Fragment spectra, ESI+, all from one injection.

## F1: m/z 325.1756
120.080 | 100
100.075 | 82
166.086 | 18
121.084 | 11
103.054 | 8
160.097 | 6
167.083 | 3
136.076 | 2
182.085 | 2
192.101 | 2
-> Tentative formulas, best first: C16H25N2O5+, score 0.50. The first would be C16H24N2O5 as [M+H]+. If C16H25N2O5+: fragment formulas: 166.086 C9H12NO2+, 160.097 C7H14NO3+, 120.080 C8H10N+, 103.054 C8H7+, 100.075 C5H10NO+. Observed at 0.5 min.

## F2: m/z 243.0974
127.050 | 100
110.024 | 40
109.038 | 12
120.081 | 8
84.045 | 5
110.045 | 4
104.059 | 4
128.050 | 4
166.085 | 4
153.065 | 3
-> Likely 5-Methyl-3-deoxyuridine, Cc1cn(C2OC(CO)CC2O)c(=O)[nH]c1=O or a close isomer (C10H14N2O5, [M+H]+). Likely class: Pyrimidine nucleosides. Observed at 0.5 min.
Structure candidates for C10H14N2O5 [M+H]+, most likely first: 0.30 Thymidine, Cc1cn(C2CC(O)C(CO)O2)c(=O)[nH]c1=O | 0.12 Cc1cn(C2CCOC(CO)O2)c(=O)[nH]c1=O | 0.06 5-Methyl-3-deoxyuridine, Cc1cn(C2OC(CO)CC2O)c(=O)[nH]c1=O | 0.04 Cc1cn(C2OCC(O)C2CO)c(=O)nc1O | 0.03 COC1CC(O)C(n2cc(C)c(=O)[nH]c2=O)O1 | 0.45 other
Assigned peaks: 127.050 C5H7N2O2+ | 120.081 C8H10N+ | 110.045 C2H8NO4+ | 110.024 C5H4NO2+ | 84.045 C4H6NO+

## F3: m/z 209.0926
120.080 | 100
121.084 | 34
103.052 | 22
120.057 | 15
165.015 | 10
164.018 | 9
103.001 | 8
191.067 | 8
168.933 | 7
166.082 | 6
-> Best ion formula, uncertain: C10H13N2O3+. This spectrum alone may not be enough to confirm it. Observed at 2.3 min.
Structure candidates for C10H12N2O3 [M+H]+, most likely first: 0.29 N-carbamoylphenylalanine, NC(=O)NC(Cc1ccccc1)C(=O)O | 0.71 other
Assigned peaks: 120.080 C8H10N+ loss of C2H3NO3 | 120.057 C8H8O+•

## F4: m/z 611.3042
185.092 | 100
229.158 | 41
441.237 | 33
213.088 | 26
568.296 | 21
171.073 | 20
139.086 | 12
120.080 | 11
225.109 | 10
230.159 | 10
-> Mass differences fit HNCO to 568.296. Low-mass fragments fit 120.080 C8H10N+. Observed at 3.0 min.

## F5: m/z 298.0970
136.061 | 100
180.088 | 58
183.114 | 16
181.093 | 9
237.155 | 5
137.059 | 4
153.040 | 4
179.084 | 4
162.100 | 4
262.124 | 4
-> Ion C11H16N5O3S+, likely [M+H]+ of C11H15N5O3S; structure open. This scan alone may not settle the call. Observed at 1.0 min.
Structure candidates for C11H15N5O3S [M+H]+, most likely first: 0.25 5'-methylthioadenosine, CSCC1OC(n2cnc3c(N)ncnc32)C(O)C1O | 0.05 CSC1C(O)C(CO)OC1n1cnc2c(N)ncnc21 | 0.70 other
Assigned peaks: 180.088 C7H10N5O+ | 153.040 C5H5N4O2+ | 137.059 C8H9O2+ | 136.061 C5H6N5+

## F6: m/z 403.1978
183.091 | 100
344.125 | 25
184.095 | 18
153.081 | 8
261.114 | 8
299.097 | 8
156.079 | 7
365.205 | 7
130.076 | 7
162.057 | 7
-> Best ion formula, uncertain: C20H27N4O5+. Observed at 2.9 min.
Assigned peaks: 344.125 C17H18N3O5+ loss of C3H9N | 183.091 C12H11N2+

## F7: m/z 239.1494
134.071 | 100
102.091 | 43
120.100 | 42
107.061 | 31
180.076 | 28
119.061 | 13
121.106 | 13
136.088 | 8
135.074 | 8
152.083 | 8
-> Mass differences fit C3H9N to 180.076. Low-mass fragments fit 134.071 C7H8N3+, 102.091 C5H12NO+. Tentative formulas, best first: C11H19N4O2+, score 0.33. Observed at 0.2 min.

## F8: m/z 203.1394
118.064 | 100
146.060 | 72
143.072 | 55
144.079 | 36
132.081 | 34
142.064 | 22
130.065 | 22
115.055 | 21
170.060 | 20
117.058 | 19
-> Tentatively Ala-Leu, CC(C)CC(NC(=O)C(C)N)C(=O)O or a related isomer (C9H18N2O3, [M+H]+). Some main peaks are unassigned, so the spectrum may be mixed. Observed at 0.8 min.

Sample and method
Species: Mus musculus
Instrument: impact
Study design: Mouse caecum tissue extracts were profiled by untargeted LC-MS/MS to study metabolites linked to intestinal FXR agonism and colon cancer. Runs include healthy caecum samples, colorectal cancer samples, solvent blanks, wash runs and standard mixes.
Sample metadata: extract: methanol-water (1:1); material: caecum tissue; method: C18 RP-UHPLC, Bruker Maxis Impact, positive ESI; health: healthy
Study: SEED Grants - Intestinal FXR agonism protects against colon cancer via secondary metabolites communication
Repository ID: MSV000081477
